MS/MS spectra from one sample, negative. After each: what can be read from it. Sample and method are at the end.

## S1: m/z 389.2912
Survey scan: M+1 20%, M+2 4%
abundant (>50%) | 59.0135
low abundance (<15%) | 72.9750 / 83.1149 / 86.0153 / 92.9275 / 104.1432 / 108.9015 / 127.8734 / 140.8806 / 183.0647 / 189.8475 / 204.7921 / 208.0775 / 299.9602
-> Tentative composition C21H41O6-. This scan alone may not settle the call. RT 0.3 min. CE 35.
Assigned peaks: 183.0647: C9H11O4- | 59.0135: C2H3O2-

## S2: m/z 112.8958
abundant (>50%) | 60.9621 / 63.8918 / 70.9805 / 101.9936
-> Likely inorganic or metal-containing ion. The spectrum may be mixed. RT 0.6 min. CE 35.

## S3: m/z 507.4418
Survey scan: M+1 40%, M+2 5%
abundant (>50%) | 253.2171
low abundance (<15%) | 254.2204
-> Ion formula C32H59O4-; adduct and structure open. RT 1.1 min. CE 35.
Assigned peaks: 253.2171: C16H29O2-

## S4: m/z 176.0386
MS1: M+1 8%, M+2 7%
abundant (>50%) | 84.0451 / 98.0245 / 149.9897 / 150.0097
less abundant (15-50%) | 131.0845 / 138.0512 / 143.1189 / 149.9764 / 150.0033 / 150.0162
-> Tentative composition C6H10NO3S-. Much of the strong signal is not assigned to this ion. RT 1.5 min. CE 35.

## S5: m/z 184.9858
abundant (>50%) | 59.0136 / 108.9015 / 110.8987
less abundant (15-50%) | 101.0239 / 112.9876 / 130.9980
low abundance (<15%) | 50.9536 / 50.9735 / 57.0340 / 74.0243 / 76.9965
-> Likely inorganic or metal-containing ion. The spectrum may be mixed. RT 2.2 min. CE 35.

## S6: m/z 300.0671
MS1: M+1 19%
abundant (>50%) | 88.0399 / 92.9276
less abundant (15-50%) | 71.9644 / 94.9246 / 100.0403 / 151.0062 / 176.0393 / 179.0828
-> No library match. Formula: undetermined. RT 2.2 min. CE 35.

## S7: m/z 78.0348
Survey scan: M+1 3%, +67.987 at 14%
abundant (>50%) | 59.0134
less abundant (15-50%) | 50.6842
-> Ion formula C5H4N-; adduct and structure open. Possibly formed in the source. Much of the strong signal is not assigned to this ion. RT 2.3 min. CE 35.

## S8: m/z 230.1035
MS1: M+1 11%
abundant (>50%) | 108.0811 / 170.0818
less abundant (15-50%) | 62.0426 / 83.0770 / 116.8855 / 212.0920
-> Tentative composition C10H16NO5-. RT 2.3 min. CE 35.
Assigned peaks: 212.0920: C10H14NO4- | 170.0818: C8H12NO3- | 108.0811: C7H10N-

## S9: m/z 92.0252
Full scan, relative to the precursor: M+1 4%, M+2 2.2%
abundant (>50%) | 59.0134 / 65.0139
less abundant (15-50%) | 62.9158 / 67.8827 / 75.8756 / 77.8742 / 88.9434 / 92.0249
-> Ion formula C4H2N3-; adduct and structure open. Possibly formed in the source. Much of the strong signal is not assigned to this ion. RT 2.5 min. CE 35.

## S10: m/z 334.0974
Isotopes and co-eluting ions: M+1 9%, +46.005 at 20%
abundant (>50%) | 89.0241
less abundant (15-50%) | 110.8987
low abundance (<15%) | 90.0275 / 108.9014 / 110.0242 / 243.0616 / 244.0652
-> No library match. Formula: undetermined. RT 2.6 min. CE 35.

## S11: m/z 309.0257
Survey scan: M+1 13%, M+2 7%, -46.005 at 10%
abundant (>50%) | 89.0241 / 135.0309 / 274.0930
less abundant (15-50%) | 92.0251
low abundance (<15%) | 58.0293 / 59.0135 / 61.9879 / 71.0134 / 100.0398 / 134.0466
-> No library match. Formula: undetermined. RT 2.7 min. CE 35.

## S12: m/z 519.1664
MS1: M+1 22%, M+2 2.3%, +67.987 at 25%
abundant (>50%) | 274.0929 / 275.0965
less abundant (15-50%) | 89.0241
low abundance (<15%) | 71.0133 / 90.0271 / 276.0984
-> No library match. Formula: undetermined. RT 2.8 min. CE 35.

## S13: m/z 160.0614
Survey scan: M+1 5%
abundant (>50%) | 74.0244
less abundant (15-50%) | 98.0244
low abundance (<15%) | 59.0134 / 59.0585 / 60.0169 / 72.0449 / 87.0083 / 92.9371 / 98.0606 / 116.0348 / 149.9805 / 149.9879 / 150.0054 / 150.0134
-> Likely N-acetyl-threonine, CC(=O)NC(C(=O)O)C(C)O (C6H11NO4, [M-H]-). Likely class: Carboxylic acids and derivatives. RT 2.9 min. CE 35.
Assigned peaks: 116.0348: C4H6NO3- | 98.0606: C5H8NO- | 98.0244: C4H4NO2- | 87.0083: C3H3O3- | 74.0244: C2H4NO2- glycinate | 72.0449: C3H6NO- | 59.0134: C2H3O2- acetate or sugar cross-ring ion
Chance of each structure for C6H11NO4 [M-H]-: N-acetyl-threonine, CC(=O)NC(C(=O)O)C(C)O (72%) | other (28%)

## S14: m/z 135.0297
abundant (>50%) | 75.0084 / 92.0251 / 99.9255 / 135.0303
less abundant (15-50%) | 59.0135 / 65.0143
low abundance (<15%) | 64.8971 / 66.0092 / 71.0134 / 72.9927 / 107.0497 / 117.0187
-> Tentative composition C4H7O5-. The spectrum may be mixed. RT 3.0 min. CE 35.

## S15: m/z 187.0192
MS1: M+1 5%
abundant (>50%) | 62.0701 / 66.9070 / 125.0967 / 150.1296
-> Tentative composition C4H10O6P-. What was isolated is the M+2 isotope of that ion. RT 3.1 min. CE 35.

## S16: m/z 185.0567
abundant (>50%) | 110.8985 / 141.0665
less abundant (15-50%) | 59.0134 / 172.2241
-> Ion formula C7H9N2O4-; adduct and structure open. Much of the strong signal is not assigned to this ion. The spectrum may be mixed. RT 3.1 min. CE 35.

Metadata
Sample origin: Vibrio cholerae
MS platform: Thermo Fusion Orbitrap
This injection: method: hilic neg; material: bacterial cells; strain: N16961 background; factor: mutanat; sample source: Bacterial origin
Title: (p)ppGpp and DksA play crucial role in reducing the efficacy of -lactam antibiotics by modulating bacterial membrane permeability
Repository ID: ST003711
